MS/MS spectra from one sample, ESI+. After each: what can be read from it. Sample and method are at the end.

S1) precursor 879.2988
79.055 5 C6H7+
81.034 7 C5H5O+
167.072 8
175.038 5 C10H7O3+
181.052 11
205.030 13
205.050 100 C11H9O4+
206.053 6
207.068 7
218.056 6
228.748 6
232.073 11
238.185 6
309.034 5
429.154 8
630.311 6
What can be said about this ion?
Tentative composition C43H52NaO18+. (p = 0.66). Retention 198 s.

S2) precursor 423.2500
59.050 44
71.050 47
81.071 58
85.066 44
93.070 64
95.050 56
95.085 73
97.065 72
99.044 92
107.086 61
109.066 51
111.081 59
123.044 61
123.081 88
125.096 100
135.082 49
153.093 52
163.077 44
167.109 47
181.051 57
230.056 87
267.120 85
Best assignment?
Small ions: 109.066 C7H9O+, 107.086 C8H11+, 95.085 C7H11+, 95.050 C6H7O+, 93.070 C7H9+, 85.066 C5H9O+, 81.071 C6H9+, 71.050 C4H7O+, 59.050 C3H7O+. No confident formula. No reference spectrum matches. Retention 198 s.

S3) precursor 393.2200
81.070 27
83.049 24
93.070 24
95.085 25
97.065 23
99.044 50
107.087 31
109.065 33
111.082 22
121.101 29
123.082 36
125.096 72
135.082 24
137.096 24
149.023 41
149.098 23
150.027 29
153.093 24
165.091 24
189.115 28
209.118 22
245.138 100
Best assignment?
Small ions: 121.101 C9H13+, 107.087 C8H11+, 95.085 C7H11+, 93.070 C7H9+, 81.070 C6H9+. No confident formula. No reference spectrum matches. Retention 198 s.

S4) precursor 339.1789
71.050 23 C4H7O+
81.070 28 C6H9+
93.070 26 C7H9+
95.049 29 C6H7O+
95.086 27 C7H11+
99.044 53 C5H7O2+
107.085 39 C8H11+
109.065 33 C7H9O+
111.081 34 C7H11O+
123.081 28
125.096 39
135.082 23
137.060 25 C8H9O2+
139.075 24 C8H11O2+
149.096 25 C10H13O+
151.077 24
153.093 45
165.091 31 C10H13O2+
303.163 25
305.179 25
321.169 27 C18H25O5+
339.177 100 precursor
Best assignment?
Tentative composition C18H27O6+. A better scan would help confirm this. (p = 0.71). Retention 199 s.

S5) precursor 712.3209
71.046 4
71.050 17 C4H7O+
89.061 11 C4H9O2+
113.061 8 C6H9O2+
127.076 19 C7H11O2+
131.071 8 C6H11O3+
137.060 16 C8H9O2+
145.086 100 C7H13O3+
146.091 9
151.075 24 C9H11O2+
163.076 6 C10H11O2+
177.093 5
189.093 4
191.093 4
227.109 4
255.103 4
285.116 4
287.132 13 C10H23O9+
313.146 5
331.155 30 C19H23O5+
332.161 4
447.354 5
What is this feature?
Tentative composition C34H50NO15+. (p = 0.77). Retention 199 s.

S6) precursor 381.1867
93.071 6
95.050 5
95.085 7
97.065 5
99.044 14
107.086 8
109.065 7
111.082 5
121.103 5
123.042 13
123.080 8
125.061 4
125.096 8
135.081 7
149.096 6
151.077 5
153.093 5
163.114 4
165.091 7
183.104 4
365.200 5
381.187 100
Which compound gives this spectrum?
Small ions: 111.082 C7H11O+, 107.086 C8H11+, 97.065 C6H9O+, 95.085 C7H11+, 95.050 C6H7O+, 93.071 C7H9+. No confident formula. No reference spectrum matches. Retention 200 s.

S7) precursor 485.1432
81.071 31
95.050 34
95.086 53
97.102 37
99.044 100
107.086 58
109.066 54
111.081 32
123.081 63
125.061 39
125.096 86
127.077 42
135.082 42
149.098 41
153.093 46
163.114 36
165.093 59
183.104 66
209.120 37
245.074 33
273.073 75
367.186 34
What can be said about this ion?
Small ions: 111.081 C7H11O+, 109.066 C7H9O+, 107.086 C8H11+, 97.102 C7H13+, 95.086 C7H11+, 95.050 C6H7O+, 81.071 C6H9+. No confident formula. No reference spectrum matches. Retention 201 s.

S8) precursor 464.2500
81.070 11 C6H9+
93.070 11 C7H9+
97.101 27 C7H13+
107.086 11 C8H11+
111.082 11 C7H11O+
123.081 17
125.096 55
139.075 70 C8H11O2+
151.075 16 C9H11O2+
167.070 63 C9H11O3+
189.112 47 C9H17O4+
227.128 100 C12H19O4+
228.135 11
241.107 16 C12H17O5+
245.138 95 C12H21O5+
246.142 13
259.117 13 C12H19O6+
411.200 20 C21H31O8+
413.217 15
429.211 37 C21H33O9+
430.216 11
431.226 19
What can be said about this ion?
Tentative composition C21H38NO10+. Another ion of the same compound would help confirm this. (p = 0.70). Retention 201 s.

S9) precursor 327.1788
81.070 43 C6H9+
93.070 40 C7H9+
95.049 37 C6H7O+
95.086 60 C7H11+
97.065 55 C6H9O+
99.044 37 C5H7O2+
107.085 51 C8H11+
109.065 38 C7H9O+
111.080 41 C7H11O+
121.101 45 C9H13+
123.081 100
125.060 33 C7H9O2+
125.096 71
139.075 35 C8H11O2+
141.091 67 C8H13O2+
153.091 41 C9H13O2+
165.091 40 C10H13O2+
183.102 63 C10H15O3+
267.159 39 C15H23O4+
273.152 35
291.199 33
293.178 42
What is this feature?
C17H27O6+; most likely C17H26O6 as [M+H]+. No structure assigned. (p = 0.73). Retention 202 s.

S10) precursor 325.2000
71.049 25 C4H7O+
81.070 29 C6H9+
83.049 22 C5H7O+
93.071 31 C7H9+
95.085 33 C7H11+
97.065 22 C6H9O+
99.044 45 C5H7O2+
107.085 28 C8H11+
109.065 26 C7H9O+
111.080 21 C7H11O+
123.082 40
125.060 22 C7H9O2+
125.098 35
135.080 30 C9H11O+
137.098 23
139.076 21 C8H11O2+
156.011 25
165.093 24
183.102 42 C10H15O3+
289.184 22
291.199 25
325.204 100 precursor
Identity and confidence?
C18H29O5+; most likely C18H28O5 as [M+H]+. No structure assigned. (p = 0.84). Retention 202 s.
Chance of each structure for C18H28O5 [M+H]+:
Hymeglusin, CC(=CC(=O)O)C=C(C)CC(C)CCCCC1OC(=O)C1CO: 0.09
CC12CC3OCCCC3OC1CC1OC3CCCOC3CC1O2: 0.05
other: 0.86

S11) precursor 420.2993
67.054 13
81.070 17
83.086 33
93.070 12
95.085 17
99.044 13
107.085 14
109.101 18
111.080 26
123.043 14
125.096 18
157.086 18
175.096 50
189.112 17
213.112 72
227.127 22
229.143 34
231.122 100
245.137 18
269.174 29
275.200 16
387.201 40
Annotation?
Small ions: 109.101 C8H13+, 107.085 C8H11+, 95.085 C7H11+, 93.070 C7H9+, 83.086 C6H11+, 81.070 C6H9+, 67.054 C5H7+. No confident formula. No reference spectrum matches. Retention 203 s.

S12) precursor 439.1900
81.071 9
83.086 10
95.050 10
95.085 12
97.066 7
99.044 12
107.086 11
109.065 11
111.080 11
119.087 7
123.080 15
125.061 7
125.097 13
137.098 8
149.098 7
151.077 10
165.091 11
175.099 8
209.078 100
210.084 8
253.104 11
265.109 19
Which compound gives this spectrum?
Small ions: 107.086 C8H11+, 97.066 C6H9O+, 95.085 C7H11+, 95.050 C6H7O+, 83.086 C6H11+, 81.071 C6H9+. No confident formula. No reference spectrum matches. Retention 203 s.

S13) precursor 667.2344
71.050 4 C4H7O+
87.890 4
107.049 33 C7H7O+
123.045 6 C7H7O2+
127.039 4 C6H7O3+
127.076 6 C7H11O2+
137.061 4
145.086 45 C7H13O3+
161.061 6
167.072 9
181.052 8
187.114 8
191.073 6
203.071 6 C12H11O3+
205.050 27 C11H9O4+
226.875 4
425.128 18
440.144 52
441.155 18
477.524 4
510.507 5
667.236 100 precursor
Annotation?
Tentatively COc1cc(C2OCC3C(c4cc(OC)c(OC(CO)C(O)c5ccc(OC)c(O)c5OC)c(OC)c4)OCC23)cc(OC)c1O or a related isomer (C33H40O13, [M+Na]+). Likely class: Furanoid lignans. (p = 0.51). Retention 204 s.
Chance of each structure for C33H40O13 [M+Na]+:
COc1cc(C2OCC3C(c4cc(OC)c(OC(CO)C(O)c5ccc(OC)c(O)c5OC)c(OC)c4)OCC23)cc(OC)c1O: 0.21
COc1cc(C(O)C(CO)Oc2c(OC)cc(C3OCC4C(c5cc(OC)c(O)c(OC)c5)OCC34)cc2OC)cc(OC)c1O: 0.13
other: 0.66

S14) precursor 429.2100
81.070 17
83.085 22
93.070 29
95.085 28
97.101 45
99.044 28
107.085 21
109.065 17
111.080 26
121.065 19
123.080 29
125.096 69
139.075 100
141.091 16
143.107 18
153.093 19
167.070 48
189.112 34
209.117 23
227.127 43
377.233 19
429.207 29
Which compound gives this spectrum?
Candidate ion formulas, none certain: C21H33O9+ (score 0.65, explains 92%); C19H34NaO9+ (score 0.19, explains 92%); C25H33O4S+ (score 0.15, explains 92%). If right, neutral C21H32O9, [M+H]+. If C21H33O9+: assigned ions: 227.127 C12H19O4+, 209.117 C12H17O3+, 189.112 C9H17O4+, 167.070 C9H11O3+, 143.107 C8H15O2+, 141.091 C8H13O2+, 139.075 C8H11O2+, 121.065 C8H9O+, 111.080 C7H11O+, 109.065 C7H9O+, 107.085 C8H11+, 99.044 C5H7O2+, 97.101 C7H13+, 95.085 C7H11+, 93.070 C7H9+, 83.085 C6H11+, 81.070 C6H9+. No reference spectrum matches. Retention 204 s.

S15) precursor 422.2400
69.070 15 C5H9+
83.086 44 C6H11+
95.085 16 C7H11+
97.101 24 C7H13+
107.086 17 C8H11+
111.080 28 C7H11O+
123.042 59
125.096 47
143.070 43 C7H11O3+
157.086 22 C8H13O3+
175.097 55 C8H15O4+
189.112 46 C9H17O4+
199.096 23 C10H15O4+
213.112 87 C11H17O4+
217.107 60 C10H17O5+
227.128 89 C12H19O4+
228.131 16
231.122 100 C11H19O5+
245.138 98 C12H21O5+
246.141 15
387.201 68 C19H31O8+
388.203 20
Identity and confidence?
Tentative composition C19H36NO9+. Retention 204 s.

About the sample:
Organism or sample type: Homo sapiens
Instrument: Q Exactive
Preparation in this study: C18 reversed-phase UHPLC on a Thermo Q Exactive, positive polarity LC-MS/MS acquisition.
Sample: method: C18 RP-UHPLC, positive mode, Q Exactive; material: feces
Title: ONR HumanStudy
